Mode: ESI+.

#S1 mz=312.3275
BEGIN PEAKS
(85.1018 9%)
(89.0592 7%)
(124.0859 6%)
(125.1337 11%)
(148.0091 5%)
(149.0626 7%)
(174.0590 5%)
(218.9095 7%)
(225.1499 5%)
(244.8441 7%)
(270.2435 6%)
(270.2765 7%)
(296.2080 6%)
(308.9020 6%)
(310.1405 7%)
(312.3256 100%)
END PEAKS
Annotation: Ion formula probably C20H42NO+. This scan alone may not settle the call. Eluted at 490 s.

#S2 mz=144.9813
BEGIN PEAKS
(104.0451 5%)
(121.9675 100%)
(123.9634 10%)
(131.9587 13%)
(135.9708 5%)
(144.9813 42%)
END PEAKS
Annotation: Likely inorganic or metal-containing ion. Eluted at 492 s.

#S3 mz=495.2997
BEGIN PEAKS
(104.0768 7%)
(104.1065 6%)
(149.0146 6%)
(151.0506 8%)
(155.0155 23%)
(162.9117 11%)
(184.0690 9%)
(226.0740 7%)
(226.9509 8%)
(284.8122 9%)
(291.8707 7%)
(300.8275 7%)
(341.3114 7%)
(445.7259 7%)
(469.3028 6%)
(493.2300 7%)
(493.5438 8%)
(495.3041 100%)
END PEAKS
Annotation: Ion formula C29H45NaO3P+; adduct and structure open. This ion alone may not settle the call. Eluted at 493 s.

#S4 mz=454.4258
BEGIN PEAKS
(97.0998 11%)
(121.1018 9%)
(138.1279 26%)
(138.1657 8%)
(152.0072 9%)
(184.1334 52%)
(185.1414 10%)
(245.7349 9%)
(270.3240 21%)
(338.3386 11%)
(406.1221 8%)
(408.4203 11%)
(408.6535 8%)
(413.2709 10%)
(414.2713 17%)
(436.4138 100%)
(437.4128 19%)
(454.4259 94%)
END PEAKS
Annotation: Ion formula probably C28H56NO3+. Eluted at 493 s.

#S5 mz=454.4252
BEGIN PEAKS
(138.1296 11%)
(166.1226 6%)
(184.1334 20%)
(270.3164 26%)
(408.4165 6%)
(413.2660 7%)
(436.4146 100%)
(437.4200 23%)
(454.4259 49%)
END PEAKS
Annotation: Ion formula C28H56NO3+; adduct and structure open. This scan alone may not settle the call. Eluted at 494 s.
Possible structures for C28H55NO3 [M+H]+ (probability): 10-(octadecylamino)-10-oxodecanoic acid, CCCCCCCCCCCCCCCCCCNC(=O)CCCCCCCCC(=O)O 0.29; not listed 0.71
Peak formulas, by exact mass: 454.4259 = C28H56NO3+ (precursor); 436.4146 = C28H54NO2+ (H2O lost); 270.3164 = C18H40N+; 184.1334 = C10H18NO2+; 166.1226 = C10H16NO+

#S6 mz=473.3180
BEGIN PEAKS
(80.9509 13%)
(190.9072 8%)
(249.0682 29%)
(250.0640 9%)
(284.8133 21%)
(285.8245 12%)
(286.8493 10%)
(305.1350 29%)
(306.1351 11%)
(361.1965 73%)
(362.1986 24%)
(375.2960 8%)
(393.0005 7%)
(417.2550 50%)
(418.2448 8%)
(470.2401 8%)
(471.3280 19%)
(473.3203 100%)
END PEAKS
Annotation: Ion formula C29H46O3P+; adduct and structure open. This scan alone may not settle the call. Eluted at 495 s.

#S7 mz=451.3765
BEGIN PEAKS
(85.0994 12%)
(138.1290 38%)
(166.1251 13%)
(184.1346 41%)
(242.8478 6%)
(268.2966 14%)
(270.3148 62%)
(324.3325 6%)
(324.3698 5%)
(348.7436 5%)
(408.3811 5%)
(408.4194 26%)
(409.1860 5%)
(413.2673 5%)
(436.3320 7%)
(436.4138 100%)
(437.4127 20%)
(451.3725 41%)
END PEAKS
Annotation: Ion formula C26H52NaO4+; adduct and structure open. This ion alone may not settle the call. Some main peaks are unassigned, so the spectrum may be mixed. Eluted at 495 s.

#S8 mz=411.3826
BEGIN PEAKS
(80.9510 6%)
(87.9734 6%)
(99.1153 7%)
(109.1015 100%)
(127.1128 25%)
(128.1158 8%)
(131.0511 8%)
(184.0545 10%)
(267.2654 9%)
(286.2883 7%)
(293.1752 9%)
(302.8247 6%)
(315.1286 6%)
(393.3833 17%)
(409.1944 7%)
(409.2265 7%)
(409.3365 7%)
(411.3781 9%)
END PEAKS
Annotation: C26H51O3+; most likely C26H50O3 as [M+H]+. No structure assigned. This scan alone may not settle the call. Eluted at 496 s.
Peak formulas, by exact mass: 127.1128 = C8H15O+; 109.1015 = C8H13+

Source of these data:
Organism: Homo sapiens
MS platform: impact
Time: day 24
Extract: ethanol-water (9:1)
Method: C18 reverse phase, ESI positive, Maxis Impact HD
Clinical group: healthy
Material: feces
Project: Malawi Legume Study
